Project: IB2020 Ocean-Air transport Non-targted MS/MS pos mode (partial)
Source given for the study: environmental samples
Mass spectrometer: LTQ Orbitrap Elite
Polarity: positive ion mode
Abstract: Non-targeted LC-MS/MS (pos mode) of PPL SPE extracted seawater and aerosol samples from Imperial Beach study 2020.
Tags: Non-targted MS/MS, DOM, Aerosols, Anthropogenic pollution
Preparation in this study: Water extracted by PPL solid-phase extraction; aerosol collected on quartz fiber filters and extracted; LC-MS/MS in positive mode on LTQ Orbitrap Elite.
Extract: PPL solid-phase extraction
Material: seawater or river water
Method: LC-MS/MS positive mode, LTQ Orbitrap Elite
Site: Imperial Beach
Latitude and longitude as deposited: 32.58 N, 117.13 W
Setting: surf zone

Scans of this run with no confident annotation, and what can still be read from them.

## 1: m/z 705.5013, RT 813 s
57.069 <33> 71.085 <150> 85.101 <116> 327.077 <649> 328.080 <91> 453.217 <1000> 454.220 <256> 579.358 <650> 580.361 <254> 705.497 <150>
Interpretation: Main product ions: 579.358 C36H52O4P+, 453.217 C27H34O4P+, 327.077 C18H16O4P+, 85.101 C6H13+, 71.085 C5H11+. C45H70O4P+; most likely C45H69O4P as [M+H]+. No structure assigned. (p = 0.72).
Ranked candidates for C45H69O4P [M+H]+: 0.09 tris(4-nonylphenyl) phosphate, CCCCCCCCCc1ccc(OP(=O)(Oc2ccc(CCCCCCCCC)cc2)Oc2ccc(CCCCCCCCC)cc2)cc1; 0.08 tris(2-nonylphenyl) phosphate, CCCCCCCCCc1ccccc1OP(=O)(Oc1ccccc1CCCCCCCCC)Oc1ccccc1CCCCCCCCC; 0.04 tris[2-(7-methyloctyl)phenyl] phosphate, CC(C)CCCCCCc1ccccc1OP(=O)(Oc1ccccc1CCCCCCC(C)C)Oc1ccccc1CCCCCCC(C)C; 0.79 none of these

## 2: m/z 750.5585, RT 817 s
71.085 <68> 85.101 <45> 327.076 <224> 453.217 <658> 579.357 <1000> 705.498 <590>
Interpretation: Losses from the precursor: C2H7N to 705.498. Low-mass fragments fit 71.085 C5H11+.

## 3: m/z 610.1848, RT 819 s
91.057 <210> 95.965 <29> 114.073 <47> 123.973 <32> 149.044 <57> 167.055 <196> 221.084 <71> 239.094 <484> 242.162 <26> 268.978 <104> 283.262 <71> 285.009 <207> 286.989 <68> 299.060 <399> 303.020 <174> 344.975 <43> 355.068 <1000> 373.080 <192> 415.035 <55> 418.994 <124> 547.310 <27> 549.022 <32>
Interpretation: Reads as siloxane background ion. (p = 0.95)

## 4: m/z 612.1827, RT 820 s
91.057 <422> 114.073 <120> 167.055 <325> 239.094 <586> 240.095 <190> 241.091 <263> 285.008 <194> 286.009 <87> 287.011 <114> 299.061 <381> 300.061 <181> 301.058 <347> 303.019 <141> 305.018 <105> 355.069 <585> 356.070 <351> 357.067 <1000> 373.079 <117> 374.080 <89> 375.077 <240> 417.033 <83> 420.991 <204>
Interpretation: Not annotated.

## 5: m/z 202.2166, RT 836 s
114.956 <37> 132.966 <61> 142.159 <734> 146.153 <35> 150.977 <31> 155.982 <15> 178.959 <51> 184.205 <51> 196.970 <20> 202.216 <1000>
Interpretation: Main product ions: 184.205 C12H26N+, 146.153 C8H20NO+, 142.159 C9H20N+. C12H28NO+; most likely C12H27NO as [M+H]+. No structure assigned. (p = 0.86)

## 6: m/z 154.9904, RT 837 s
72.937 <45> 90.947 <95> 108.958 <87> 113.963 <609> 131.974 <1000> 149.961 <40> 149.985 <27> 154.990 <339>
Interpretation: Reads as inorganic or metal-containing ion. (p = 0.80)

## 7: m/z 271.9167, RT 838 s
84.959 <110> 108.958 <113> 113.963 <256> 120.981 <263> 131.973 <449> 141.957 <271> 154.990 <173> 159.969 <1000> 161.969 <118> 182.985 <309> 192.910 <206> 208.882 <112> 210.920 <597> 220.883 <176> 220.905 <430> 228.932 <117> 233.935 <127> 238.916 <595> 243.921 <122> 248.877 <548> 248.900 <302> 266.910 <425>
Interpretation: Reads as inorganic or metal-containing ion. (p = 0.80)

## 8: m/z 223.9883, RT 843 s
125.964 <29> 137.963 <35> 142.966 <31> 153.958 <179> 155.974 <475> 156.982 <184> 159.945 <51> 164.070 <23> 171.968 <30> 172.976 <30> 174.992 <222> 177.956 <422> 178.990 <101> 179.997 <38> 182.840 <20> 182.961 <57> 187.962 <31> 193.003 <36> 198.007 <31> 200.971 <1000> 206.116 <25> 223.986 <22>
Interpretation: Reads as inorganic or metal-containing ion. (p = 0.80)
